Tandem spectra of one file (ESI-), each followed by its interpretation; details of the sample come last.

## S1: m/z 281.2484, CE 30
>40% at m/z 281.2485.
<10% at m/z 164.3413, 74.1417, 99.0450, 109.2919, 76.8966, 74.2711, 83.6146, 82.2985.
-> Tentative composition C18H33O2-. A better scan would help confirm this. Retention 233 s.

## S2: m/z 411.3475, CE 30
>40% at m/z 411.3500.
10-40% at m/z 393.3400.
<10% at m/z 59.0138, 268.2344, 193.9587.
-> Tentative composition C25H47O4-. Retention 233 s.

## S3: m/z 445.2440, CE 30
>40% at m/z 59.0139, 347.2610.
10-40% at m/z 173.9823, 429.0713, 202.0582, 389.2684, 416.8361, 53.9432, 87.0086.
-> Tentative composition C22H37O9-. A better scan would help confirm this. Some main peaks are unassigned, so the spectrum may be mixed. The spectrum may be mixed. Retention 234 s.

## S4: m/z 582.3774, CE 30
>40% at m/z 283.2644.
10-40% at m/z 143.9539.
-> Tentatively the lipid LPC 18:0 (C26H54NO7P, [M+CH3COO]-). A better scan would help confirm this. Estimated probability 0.61. Retention 232 s.
Peak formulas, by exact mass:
283.2644 = C18H35O2-

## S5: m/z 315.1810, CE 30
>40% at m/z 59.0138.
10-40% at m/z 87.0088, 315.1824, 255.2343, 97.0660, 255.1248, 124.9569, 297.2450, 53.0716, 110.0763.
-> Tentative composition C16H27O6-. Estimated probability 0.62. The spectrum may be mixed. Retention 232 s.
Peak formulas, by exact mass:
59.0138 = C2H3O2-
87.0088 = C3H3O3-
97.0660 = C6H9O-
315.1824 = precursor

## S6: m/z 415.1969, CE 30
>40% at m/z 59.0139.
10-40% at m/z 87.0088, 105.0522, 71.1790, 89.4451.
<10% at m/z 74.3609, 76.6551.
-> Ion formula C20H31O9-; adduct and structure open. A better scan would help confirm this. Estimated probability 0.96. The spectrum may be mixed. Retention 234 s.
Peak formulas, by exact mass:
59.0139 = C2H3O2-
87.0088 = C3H3O3-

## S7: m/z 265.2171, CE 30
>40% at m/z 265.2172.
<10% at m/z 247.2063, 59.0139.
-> Likely formula C17H30O2 ([M-H]-, ion C17H29O2-). Estimated probability 0.82. Retention 234 s.
Peak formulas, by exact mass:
59.0139 = C2H3O2-
247.2063 = C17H27O-
265.2172 = precursor

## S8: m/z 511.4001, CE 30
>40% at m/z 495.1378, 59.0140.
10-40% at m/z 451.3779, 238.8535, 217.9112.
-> Tentative composition C30H55O6-. The spectrum may be mixed. Retention 232 s.

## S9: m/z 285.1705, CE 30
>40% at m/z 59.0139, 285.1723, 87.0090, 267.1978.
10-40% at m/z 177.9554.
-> Tentative composition C15H25O5-. Estimated probability 0.62. The spectrum may be mixed. Retention 232 s.
Peak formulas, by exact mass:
59.0139 = C2H3O2-
87.0090 = C3H3O3-
285.1723 = precursor

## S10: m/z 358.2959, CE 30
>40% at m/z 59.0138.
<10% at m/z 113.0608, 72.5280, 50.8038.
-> Ion formula C20H40NO4-; adduct and structure open. A better scan would help confirm this. Estimated probability 0.96. Retention 234 s.
Peak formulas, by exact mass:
59.0138 = C2H3O2-
113.0608 = C6H9O2-

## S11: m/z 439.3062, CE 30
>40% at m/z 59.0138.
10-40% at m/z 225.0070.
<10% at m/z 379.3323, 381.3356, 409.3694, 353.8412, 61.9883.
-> Tentative composition C25H43O6-. A better scan would help confirm this. Estimated probability 0.71. Retention 233 s.
Peak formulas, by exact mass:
59.0138 = C2H3O2-

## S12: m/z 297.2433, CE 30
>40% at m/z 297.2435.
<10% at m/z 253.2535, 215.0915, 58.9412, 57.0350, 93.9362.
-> Likely formula C18H34O3 ([M-H]-, ion C18H33O3-). Estimated probability 0.74. Retention 233 s.
Peak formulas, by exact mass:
57.0350 = C3H5O-
253.2535 = C17H33O-
297.2435 = precursor
Chance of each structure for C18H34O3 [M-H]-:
12-Oxooctadecanoic acid, CCCCCCC(=O)CCCCCCCCCCC(=O)O (25%)
4-Oxooctadecanoic acid, CCCCCCCCCCCCCCC(=O)CCC(=O)O (5%)
not listed (70%)

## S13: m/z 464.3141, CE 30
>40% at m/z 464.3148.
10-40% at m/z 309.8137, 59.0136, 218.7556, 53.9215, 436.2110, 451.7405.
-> Tentative composition C23H47NO6P-. A better scan would help confirm this. Some main peaks are unassigned, so the spectrum may be mixed. Retention 232 s.

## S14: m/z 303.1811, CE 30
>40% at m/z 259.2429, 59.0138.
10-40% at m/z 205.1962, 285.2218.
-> Ion formula C15H27O6-; adduct and structure open. A better scan would help confirm this. The spectrum may be mixed. Retention 234 s.

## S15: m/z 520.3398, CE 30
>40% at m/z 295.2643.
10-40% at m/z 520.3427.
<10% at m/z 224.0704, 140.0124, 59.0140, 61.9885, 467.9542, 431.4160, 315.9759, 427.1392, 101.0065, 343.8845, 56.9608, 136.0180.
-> Tentative composition C26H51NO7P-. Estimated probability 0.63. The spectrum may be mixed. Retention 233 s.
Peak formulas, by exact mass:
295.2643 = C19H35O2-
520.3427 = precursor

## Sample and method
Organism or sample type: Caenorhabditis elegans
Acquired on: Thermo Orbitrap ID-X Tribrid
Preparation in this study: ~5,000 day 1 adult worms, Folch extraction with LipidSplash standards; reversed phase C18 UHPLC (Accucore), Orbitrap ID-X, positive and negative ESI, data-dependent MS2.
Genotype: wild type
Material: whole worms (day 1 adults)
Time: day 1 adult
Medium: NGM plates with OP50, 51 mM NaCl
Method: negative mode lipidomics, C18
Study: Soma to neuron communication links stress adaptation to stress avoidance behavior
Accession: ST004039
